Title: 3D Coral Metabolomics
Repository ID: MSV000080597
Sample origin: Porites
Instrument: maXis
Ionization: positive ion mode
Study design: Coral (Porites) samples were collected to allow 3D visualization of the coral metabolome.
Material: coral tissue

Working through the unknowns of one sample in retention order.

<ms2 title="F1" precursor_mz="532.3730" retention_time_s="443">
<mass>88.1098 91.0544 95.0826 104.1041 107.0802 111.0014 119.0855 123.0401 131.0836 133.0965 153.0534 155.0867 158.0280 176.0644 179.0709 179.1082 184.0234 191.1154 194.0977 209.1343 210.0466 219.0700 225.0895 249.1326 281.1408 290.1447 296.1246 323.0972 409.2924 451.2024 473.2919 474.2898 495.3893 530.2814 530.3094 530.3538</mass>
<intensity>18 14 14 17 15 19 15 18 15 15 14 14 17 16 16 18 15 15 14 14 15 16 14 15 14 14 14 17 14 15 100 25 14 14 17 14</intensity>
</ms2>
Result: Ion formula probably C26H56NNaO6P+.

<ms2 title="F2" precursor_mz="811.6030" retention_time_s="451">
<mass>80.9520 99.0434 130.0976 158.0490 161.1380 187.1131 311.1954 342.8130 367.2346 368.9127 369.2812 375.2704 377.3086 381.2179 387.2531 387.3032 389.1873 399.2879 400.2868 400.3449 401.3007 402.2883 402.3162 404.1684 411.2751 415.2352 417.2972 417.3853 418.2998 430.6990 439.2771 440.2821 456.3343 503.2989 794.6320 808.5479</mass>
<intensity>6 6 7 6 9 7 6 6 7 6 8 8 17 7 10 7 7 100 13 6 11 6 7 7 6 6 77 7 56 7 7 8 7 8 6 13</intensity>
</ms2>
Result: Ion formula C48H84NaO8+; adduct and structure open. This scan alone may not settle the call.
Assigned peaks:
99.0434 = C5H7O2+
187.1131 = C13H15O+
367.2346 = C17H35O8+
369.2812 = C25H37O2+
375.2704 = C27H35O+
401.3007 = C24H42NaO3+
415.2352 = C21H35O8+

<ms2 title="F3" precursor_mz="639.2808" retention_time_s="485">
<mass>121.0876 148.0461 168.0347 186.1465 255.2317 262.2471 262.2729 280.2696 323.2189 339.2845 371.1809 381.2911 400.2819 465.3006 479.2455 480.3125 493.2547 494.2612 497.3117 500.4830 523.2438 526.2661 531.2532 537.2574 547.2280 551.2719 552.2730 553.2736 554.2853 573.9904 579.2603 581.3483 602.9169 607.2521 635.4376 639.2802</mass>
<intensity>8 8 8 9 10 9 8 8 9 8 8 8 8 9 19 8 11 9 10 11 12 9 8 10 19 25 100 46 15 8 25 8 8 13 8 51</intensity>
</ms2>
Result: Ion formula probably C36H39N4O7+. This scan alone may not settle the call.
Assigned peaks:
526.2661 = C32H36N3O4+
579.2603 = C34H35N4O5+
607.2521 = C35H35N4O6+
639.2802 = C36H39N4O7+ precursor

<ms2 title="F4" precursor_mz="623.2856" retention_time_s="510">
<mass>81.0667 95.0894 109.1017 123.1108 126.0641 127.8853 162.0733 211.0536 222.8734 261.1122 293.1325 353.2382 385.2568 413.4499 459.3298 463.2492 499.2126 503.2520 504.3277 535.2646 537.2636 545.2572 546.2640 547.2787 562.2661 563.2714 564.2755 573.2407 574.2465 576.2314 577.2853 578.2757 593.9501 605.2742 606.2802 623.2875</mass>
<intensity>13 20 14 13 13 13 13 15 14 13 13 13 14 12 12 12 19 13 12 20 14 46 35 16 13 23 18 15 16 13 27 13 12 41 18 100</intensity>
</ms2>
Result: Ion formula probably C36H39N4O6+.

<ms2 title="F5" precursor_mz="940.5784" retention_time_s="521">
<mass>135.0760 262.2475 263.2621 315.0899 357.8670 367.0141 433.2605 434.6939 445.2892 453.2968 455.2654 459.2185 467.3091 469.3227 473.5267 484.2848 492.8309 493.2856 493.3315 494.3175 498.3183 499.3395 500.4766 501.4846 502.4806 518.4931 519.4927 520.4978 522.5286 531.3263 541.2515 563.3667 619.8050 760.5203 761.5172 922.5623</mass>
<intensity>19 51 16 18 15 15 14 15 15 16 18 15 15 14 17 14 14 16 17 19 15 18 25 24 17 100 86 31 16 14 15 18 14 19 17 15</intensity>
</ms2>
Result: Ion formula probably C53H82NO13+.
Assigned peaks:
433.2605 = C25H37O6+
445.2892 = C34H37+
453.2968 = C29H41O4+
455.2654 = C24H39O8+
459.2185 = C29H31O5+
484.2848 = C32H38NO3+
493.2856 = C38H37+
493.3315 = C32H45O4+
501.4846 = C31H65O4+
502.4806 = C30H64NO4+
518.4931 = C34H64NO2+
519.4927 = C38H63+
522.5286 = C34H68NO2+
922.5623 = C53H80NO12+

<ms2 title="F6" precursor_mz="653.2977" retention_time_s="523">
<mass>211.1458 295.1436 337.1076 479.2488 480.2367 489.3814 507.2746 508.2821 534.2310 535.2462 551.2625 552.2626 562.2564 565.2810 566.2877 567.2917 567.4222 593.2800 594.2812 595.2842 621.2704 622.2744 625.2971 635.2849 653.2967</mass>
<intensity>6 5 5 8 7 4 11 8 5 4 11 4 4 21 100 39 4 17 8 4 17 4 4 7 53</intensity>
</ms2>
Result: C37H41N4O7+; most likely C37H40N4O7 as [M+H]+. No structure assigned.

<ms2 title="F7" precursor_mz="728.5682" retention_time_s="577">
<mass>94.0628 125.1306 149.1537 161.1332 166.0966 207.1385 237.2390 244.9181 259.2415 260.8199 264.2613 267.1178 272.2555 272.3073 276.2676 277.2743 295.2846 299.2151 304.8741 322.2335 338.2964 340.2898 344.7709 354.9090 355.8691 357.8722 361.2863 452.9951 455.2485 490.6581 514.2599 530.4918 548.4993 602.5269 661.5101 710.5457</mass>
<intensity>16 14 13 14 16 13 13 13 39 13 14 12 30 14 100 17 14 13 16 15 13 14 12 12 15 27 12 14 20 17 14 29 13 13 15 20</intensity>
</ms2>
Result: Ion formula probably C41H78NO9+. Some main peaks are unassigned, so the spectrum may be mixed.

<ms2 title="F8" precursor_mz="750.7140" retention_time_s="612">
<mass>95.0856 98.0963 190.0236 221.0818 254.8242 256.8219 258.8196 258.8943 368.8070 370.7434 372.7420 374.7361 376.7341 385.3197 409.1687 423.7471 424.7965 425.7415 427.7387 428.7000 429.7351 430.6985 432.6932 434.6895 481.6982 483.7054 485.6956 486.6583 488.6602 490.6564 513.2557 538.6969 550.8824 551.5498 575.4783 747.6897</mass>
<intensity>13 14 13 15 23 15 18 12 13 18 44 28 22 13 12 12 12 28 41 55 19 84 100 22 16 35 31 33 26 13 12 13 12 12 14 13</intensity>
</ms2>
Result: Fragments with one fitting formula: 98.0963 C6H12N+, 95.0856 C7H11+.
